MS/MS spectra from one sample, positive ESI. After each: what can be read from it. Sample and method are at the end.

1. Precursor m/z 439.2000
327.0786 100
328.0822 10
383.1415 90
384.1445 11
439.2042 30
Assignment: Ion formula probably C26H32O4P+. Possibly formed in the source. Confidence 0.78. It comes off at 59.1 min.
Assigned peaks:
- 327.0786 = C18H16O4P+
- 383.1415 = C22H24O4P+
- 439.2042 = precursor

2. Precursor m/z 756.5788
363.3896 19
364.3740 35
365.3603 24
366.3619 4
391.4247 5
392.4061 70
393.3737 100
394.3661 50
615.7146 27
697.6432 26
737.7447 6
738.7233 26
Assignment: Ion formula probably C43H81NO7P+. The selected precursor is its M+2 isotope peak. It comes off at 59.3 min.

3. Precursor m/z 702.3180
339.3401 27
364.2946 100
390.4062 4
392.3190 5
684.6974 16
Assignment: Tentative formulas, best first: C31H54NNaO13P+, score 0.28. It comes off at 59.6 min.

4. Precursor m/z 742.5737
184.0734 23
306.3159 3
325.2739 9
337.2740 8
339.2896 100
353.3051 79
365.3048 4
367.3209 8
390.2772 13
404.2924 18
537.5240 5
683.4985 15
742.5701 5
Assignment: Ion formula probably C42H81NO7P+. It comes off at 59.4 min.
Assigned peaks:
- 184.0734 = C5H15NO4P+
- 325.2739 = C20H37O3+
- 337.2740 = C21H37O3+
- 339.2896 = C21H39O3+
- 353.3051 = C22H41O3+
- 365.3048 = C23H41O3+
- 367.3209 = C23H43O3+
- 390.2772 = C20H41NO4P+
- 404.2924 = C21H43NO4P+
- 537.5240 = C35H69O3+
- 683.4985 = C39H72O7P+
- 742.5701 = precursor

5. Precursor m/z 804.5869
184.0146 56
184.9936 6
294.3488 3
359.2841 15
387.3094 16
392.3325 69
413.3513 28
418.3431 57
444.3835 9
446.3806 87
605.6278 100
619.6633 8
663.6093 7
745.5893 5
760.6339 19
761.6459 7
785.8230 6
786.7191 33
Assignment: Composition C47H83NO7P+; not identified further. A better scan would help confirm this. It comes off at 59.7 min.

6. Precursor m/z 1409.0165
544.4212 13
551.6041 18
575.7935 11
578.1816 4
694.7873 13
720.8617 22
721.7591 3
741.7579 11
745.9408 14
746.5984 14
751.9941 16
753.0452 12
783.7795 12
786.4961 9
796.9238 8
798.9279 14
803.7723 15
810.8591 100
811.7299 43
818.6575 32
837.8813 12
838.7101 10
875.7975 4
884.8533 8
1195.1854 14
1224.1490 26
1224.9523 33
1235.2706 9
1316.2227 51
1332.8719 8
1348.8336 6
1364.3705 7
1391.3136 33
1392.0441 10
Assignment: Ion formula probably C76H148NO17P2+. Much of the strong signal is not assigned to this ion. It comes off at 59.1 min.

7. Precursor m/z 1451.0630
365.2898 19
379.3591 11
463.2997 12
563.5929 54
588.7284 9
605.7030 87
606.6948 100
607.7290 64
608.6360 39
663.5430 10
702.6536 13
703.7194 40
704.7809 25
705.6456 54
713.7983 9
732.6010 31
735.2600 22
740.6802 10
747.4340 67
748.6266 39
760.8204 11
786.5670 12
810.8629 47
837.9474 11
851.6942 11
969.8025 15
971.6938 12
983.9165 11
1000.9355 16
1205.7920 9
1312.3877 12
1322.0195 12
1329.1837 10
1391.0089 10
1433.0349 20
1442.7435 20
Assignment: Ion formula probably C79H154NO17P2+. Much of the strong signal is not assigned to this ion. It comes off at 59.2 min.

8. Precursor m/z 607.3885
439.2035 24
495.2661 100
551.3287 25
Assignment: Ion C38H56O4P+, likely [M+H]+ of C38H55O4P; structure open. Class: Organic phosphoric acids and derivatives. Confidence 0.88. It comes off at 59.1 min.
Assigned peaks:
- 439.2035 = C26H32O4P+
- 495.2661 = C30H40O4P+
- 551.3287 = C34H48O4P+
Candidates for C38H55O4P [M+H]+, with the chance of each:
- 0.16 CC(C)(C)c1ccc(OP(=O)(Oc2ccc(C(C)(C)C)cc2C(C)(C)C)Oc2ccc(C(C)(C)C)cc2C(C)(C)C)cc1 (in silico)
- 0.04 (2-tert-butylphenyl) bis(2,4-ditert-butylphenyl) phosphate, CC(C)(C)c1ccc(OP(=O)(Oc2ccccc2C(C)(C)C)Oc2ccc(C(C)(C)C)cc2C(C)(C)C)c(C(C)(C)C)c1
- 0.80 something else

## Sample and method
Species: Homo sapiens
Instrument: LTQ Orbitrap Velos
Sample metadata: material: Calu-3 2B4 cells; method: lipidomics, positive mode; time: 7 hours; treatment: mock infection
Project: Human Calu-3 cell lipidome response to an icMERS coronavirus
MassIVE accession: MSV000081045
